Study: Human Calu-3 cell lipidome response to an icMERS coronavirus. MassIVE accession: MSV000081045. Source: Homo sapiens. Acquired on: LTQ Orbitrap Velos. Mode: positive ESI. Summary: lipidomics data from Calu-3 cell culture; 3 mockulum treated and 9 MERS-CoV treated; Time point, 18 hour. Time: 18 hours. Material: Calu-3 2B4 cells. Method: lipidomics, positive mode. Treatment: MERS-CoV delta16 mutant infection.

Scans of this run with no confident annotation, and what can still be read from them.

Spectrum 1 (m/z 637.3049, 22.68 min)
337.0242: 6 <C11H15O8P2+>
393.0869: 16 <C15H23O8P2+>
469.1187: 4 <C21H27O8P2+>
525.1810: 39 <C25H35O8P2+>
581.2434: 100 <C29H43O8P2+>
637.3067: 13 <C33H51O8P2+ precursor>
Call: Tentative composition C33H51O8P2+. This ion alone may not settle the call. (p = 0.70)

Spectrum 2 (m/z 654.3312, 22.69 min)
393.0852: 9 <C15H23O8P2+>
469.0982: 5
525.1833: 20
581.2432: 100 <C29H43O8P2+>
637.3066: 33 <C33H51O8P2+>
Call: Tentative composition C33H54NO8P2+. (p = 0.58).
Candidates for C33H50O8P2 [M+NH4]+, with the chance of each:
CC(C)(C)c1ccc(OP2(=O)OCC3(CO2)COP(=O)(Oc2ccc(C(C)(C)C)cc2C(C)(C)C)OC3)c(C(C)(C)C)c1 33%
none of these 67%

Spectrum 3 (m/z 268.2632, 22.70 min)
95.0854: 8 <C7H11+>
97.1011: 13 <C7H13+>
100.0756: 5 <C5H10NO+>
109.1012: 6 <C8H13+>
111.0805: 5 <C7H11O+>
111.1169: 8 <C8H15+>
114.0914: 10 <C6H12NO+>
121.1013: 6 <C9H13+>
125.0962: 5 <C8H13O+>
128.1071: 9 <C7H14NO+>
135.1171: 11 <C10H15+>
142.1229: 6 <C8H16NO+>
149.1327: 10
163.1483: 7
177.1641: 5
233.2268: 36 <C17H29+>
251.2374: 31 <C17H31O+>
268.2639: 100 <C17H34NO+ precursor>
Call: A weak lead: FA 17:1 amide, C17H33NO, [M+H]+. (p = 0.56)

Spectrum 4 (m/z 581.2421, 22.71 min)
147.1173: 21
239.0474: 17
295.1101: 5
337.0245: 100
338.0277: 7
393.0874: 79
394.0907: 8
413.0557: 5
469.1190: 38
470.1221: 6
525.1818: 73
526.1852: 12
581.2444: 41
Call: Neutral losses: C4H8 to 525.1818. Small ions: 147.1173 C11H15+.

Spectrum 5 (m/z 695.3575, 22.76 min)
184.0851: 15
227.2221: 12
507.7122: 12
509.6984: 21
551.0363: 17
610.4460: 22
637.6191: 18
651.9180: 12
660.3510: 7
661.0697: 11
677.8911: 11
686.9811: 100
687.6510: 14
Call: Tentative composition C35H57N2O8P2+. This ion alone may not settle the call. Much of the strong signal is not assigned to this ion.

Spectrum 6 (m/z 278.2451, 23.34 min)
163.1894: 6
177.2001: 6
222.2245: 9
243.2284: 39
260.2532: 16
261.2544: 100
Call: Tentative composition C16H33NNaO+. This ion alone may not settle the call.

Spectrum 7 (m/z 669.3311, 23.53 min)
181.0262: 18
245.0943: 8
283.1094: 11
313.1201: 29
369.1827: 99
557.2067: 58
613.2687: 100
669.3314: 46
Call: Neutral losses: C4H8 to 613.2687. Tentative formulas, best first: C41H46N2NaO5+ (100% of fragment height).

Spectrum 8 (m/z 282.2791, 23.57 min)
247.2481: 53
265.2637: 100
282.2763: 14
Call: Tentative composition C18H36NO+. Much of the strong signal is not assigned to this ion.

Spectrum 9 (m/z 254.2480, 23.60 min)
95.0854: 3 <C7H11+>
97.1010: 4 <C7H13+>
100.0756: 3 <C5H10NO+>
109.1012: 3 <C8H13+>
111.1169: 3 <C8H15+>
114.0914: 5 <C6H12NO+>
121.1012: 3 <C9H13+>
123.1169: 3 <C9H15+>
128.1072: 4 <C7H14NO+>
135.1171: 5 <C10H15+>
137.1327: 2 <C10H17+>
142.1229: 3 <C8H16NO+>
149.1327: 5
156.1385: 2 <C9H18NO+>
163.1484: 3
219.2112: 23 <C16H27+>
237.2218: 22 <C16H29O+>
254.2482: 100 <C16H32NO+ precursor>
Call: A weak lead: FA 16:1 amide, C16H31NO, [M+H]+. (p = 0.53)

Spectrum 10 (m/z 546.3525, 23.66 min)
104.1069: 43 <C5H14NO+>
487.2798: 100 <C23H45NaO7P+>
546.3535: 20 <C26H54NNaO7P+ precursor>
Call: Probably LPC 18:0, C26H54NO7P, as [M+Na]+. (p = 0.70)

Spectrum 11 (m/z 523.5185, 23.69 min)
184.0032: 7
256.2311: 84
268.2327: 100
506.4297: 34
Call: Tentative composition C33H67N2O2+. This scan alone may not settle the call. Much of the strong signal is not assigned to this ion.

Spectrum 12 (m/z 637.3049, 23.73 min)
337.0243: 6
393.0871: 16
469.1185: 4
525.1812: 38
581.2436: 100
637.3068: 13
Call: Neutral losses: C4H8 to 581.2436. Tentative formulas, best first: C27H50NaO15+ (100% of fragment height).

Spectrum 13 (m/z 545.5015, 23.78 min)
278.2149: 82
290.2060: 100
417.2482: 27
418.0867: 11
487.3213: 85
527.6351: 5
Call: Tentative composition C33H66N2NaO2+. This ion alone may not settle the call. Much of the strong signal is not assigned to this ion.

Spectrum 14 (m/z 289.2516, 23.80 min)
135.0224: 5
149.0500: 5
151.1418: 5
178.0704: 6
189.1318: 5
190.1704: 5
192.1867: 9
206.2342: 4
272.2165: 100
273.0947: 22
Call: Ion formula C20H33O+; adduct and structure open. This scan alone may not settle the call. Much of the strong signal is not assigned to this ion.

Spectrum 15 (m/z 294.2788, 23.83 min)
259.2266: 33
277.2529: 100 <C19H33O+>
Call: Tentative composition C19H36NO+. (p = 0.87)

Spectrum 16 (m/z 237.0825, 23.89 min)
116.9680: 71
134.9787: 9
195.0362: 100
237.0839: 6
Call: Probably not a sample metabolite as such: calcium adduct ion, CaC8H21O3S+. (p = 0.93)

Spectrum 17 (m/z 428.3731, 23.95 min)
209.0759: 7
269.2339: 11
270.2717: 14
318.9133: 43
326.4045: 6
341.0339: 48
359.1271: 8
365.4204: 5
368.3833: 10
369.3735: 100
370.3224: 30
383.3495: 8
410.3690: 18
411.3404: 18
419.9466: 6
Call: Ion formula C25H50NO4+; adduct and structure open.

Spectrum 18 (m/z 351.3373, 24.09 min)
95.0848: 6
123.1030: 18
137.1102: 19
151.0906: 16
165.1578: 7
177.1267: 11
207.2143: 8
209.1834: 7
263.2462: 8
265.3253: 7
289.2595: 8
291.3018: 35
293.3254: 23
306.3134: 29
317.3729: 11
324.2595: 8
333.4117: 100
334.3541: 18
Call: Tentative composition C22H43N2O+. This scan alone may not settle the call.

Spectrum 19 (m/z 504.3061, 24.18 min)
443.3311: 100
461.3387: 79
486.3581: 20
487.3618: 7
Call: Tentative composition C23H48NNaO7P+. This scan alone may not settle the call.

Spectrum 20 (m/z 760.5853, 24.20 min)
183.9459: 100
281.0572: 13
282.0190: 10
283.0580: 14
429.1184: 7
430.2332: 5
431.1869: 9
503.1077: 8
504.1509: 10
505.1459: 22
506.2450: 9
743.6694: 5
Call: Tentative composition C42H83NO8P+. Much of the strong signal is not assigned to this ion.

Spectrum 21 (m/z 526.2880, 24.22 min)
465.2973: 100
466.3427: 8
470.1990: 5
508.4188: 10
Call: Tentative formulas, best first: C25H46NNaO7P+ (46% of fragment height).

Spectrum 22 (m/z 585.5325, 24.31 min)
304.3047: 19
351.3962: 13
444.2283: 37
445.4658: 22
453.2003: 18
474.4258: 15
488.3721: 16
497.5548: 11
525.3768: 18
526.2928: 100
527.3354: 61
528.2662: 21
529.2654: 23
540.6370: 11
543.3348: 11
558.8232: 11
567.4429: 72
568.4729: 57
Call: Ion formula C36H70N2NaO2+; adduct and structure open. This ion alone may not settle the call. Much of the strong signal is not assigned to this ion.

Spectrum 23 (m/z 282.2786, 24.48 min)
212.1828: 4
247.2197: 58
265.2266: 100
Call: Tentative composition C18H36NO+. Much of the strong signal is not assigned to this ion.

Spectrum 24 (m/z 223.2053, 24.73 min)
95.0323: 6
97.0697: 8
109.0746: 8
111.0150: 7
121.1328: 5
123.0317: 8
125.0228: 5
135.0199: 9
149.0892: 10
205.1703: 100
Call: Tentative composition C15H27O+. This scan alone may not settle the call. Much of the strong signal is not assigned to this ion.

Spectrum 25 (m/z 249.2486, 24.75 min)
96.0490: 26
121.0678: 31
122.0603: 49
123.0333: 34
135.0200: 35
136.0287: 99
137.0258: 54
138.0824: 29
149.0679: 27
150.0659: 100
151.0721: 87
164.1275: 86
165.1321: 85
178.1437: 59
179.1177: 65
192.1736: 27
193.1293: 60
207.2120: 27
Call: No confident match or formula.
